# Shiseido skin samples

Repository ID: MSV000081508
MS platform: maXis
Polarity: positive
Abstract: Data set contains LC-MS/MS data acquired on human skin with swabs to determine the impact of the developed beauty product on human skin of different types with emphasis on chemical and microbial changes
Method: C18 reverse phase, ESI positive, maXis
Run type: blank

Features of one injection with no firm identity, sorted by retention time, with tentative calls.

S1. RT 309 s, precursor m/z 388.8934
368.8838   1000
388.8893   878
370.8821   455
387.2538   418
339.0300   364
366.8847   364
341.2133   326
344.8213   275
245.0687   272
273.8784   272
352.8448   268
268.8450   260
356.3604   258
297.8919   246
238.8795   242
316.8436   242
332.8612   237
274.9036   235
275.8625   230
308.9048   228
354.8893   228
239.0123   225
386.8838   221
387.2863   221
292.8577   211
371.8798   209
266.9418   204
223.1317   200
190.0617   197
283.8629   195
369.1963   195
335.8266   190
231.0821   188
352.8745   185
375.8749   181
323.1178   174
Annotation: Precursor loses H2O to 370.8821, 2 H2O to 352.8745.

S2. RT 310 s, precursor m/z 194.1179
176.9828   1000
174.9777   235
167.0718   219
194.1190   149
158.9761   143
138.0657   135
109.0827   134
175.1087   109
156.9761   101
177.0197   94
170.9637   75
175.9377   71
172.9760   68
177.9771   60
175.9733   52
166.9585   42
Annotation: Best ion formula, uncertain: C11H16NO2+. This scan alone may not settle the call. Much of the strong signal is not assigned to this ion.

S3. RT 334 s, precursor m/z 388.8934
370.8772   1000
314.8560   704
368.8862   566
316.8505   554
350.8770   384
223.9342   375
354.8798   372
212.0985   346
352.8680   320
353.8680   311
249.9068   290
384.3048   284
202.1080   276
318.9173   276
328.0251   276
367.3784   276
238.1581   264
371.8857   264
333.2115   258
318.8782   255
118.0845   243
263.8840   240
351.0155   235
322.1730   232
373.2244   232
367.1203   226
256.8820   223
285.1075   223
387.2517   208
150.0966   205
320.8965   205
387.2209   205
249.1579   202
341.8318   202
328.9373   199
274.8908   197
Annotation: Precursor loses HF to 368.8862.

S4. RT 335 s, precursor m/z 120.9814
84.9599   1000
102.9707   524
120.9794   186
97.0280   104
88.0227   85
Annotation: Reads as calcium adduct ion (CaCH5O4+). This scan alone may not settle the call. Estimated probability 0.79.

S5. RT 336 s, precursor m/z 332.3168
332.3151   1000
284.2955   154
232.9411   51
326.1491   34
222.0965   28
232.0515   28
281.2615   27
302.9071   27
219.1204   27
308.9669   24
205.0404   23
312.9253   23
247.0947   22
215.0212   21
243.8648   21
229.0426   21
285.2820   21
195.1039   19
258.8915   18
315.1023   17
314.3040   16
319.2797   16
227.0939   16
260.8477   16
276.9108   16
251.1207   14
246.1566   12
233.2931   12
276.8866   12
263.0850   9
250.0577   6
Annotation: Best ion formula, uncertain: C19H42NO3+.

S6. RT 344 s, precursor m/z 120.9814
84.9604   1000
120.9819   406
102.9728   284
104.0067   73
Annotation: Reads as calcium adduct ion (CaCH5O4+). This scan alone may not settle the call. Estimated probability 0.80.

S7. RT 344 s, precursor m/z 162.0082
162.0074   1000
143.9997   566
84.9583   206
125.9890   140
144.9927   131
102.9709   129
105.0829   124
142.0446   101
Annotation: Likely inorganic or metal-containing ion. This scan alone may not settle the call. Estimated probability 0.78.

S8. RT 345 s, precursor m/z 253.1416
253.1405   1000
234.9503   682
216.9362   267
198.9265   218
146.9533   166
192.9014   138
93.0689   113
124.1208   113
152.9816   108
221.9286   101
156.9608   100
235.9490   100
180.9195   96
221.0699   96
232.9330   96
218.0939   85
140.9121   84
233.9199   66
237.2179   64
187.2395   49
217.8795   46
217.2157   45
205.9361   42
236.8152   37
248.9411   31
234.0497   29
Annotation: The ion is C12H22NaO4+. Another ion of the same compound would help confirm this.

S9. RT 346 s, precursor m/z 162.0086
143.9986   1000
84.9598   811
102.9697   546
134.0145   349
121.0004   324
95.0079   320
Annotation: Likely inorganic or metal-containing ion. Estimated probability 0.80.

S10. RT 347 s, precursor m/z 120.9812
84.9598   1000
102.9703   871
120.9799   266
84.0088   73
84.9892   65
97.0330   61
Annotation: Likely inorganic or metal-containing ion. This scan alone may not settle the call. Estimated probability 0.75.

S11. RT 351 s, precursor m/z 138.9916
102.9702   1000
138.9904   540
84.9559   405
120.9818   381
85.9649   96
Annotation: Reads as calcium adduct ion (CaCH7O5+). Estimated probability 0.86.

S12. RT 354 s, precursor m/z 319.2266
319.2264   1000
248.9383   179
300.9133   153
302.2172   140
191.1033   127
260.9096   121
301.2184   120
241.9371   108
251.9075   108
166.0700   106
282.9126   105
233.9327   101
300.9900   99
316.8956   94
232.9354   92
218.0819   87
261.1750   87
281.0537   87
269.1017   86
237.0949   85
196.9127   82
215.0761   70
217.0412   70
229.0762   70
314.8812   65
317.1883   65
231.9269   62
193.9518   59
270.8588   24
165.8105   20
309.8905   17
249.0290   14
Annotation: Best ion formula, uncertain: C20H31O3+. This scan alone may not settle the call. Much of the strong signal is not assigned to this ion.

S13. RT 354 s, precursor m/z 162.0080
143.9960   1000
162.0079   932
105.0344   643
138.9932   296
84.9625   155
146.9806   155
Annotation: Likely inorganic or metal-containing ion. This scan alone may not settle the call. Estimated probability 0.75.

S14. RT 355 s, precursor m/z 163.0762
163.0757   1000 = C10H11O2+ precursor
105.0335   562 = C7H5O+ loss of C3H6O
106.0357   71
133.9763   58
107.0234   47
151.0682   46
134.0125   41
86.9662   36
143.9996   28
Annotation: C10H11O2+; most likely C10H10O2 as [M+H]+. No structure assigned. This scan alone may not settle the call. Estimated probability 0.81.
Ranked candidates for C10H10O2 [M+H]+: Benzoylacetone, CC(=O)CC(=O)c1ccccc1 (30%); Allyl benzoate, C=CCOC(=O)c1ccccc1 (12%); 1-(7-methoxycyclohepta-1,3,4,6-tetraen-1-yl)ethanone, COC1=CC=C=CC=C1C(C)=O (7%); something else (51%)

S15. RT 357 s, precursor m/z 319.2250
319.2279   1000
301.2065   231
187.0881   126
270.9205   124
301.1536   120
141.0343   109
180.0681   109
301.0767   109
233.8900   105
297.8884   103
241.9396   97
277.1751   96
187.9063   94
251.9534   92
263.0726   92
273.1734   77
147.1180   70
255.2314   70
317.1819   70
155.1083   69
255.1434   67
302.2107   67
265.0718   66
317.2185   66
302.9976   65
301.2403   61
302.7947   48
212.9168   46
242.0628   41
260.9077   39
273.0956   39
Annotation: Best ion formula, uncertain: C20H31O3+. This scan alone may not settle the call.

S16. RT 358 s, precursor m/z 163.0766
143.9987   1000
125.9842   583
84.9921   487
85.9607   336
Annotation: Best ion formula, uncertain: C10H11O2+. This scan alone may not settle the call. Much of the strong signal is not assigned to this ion.
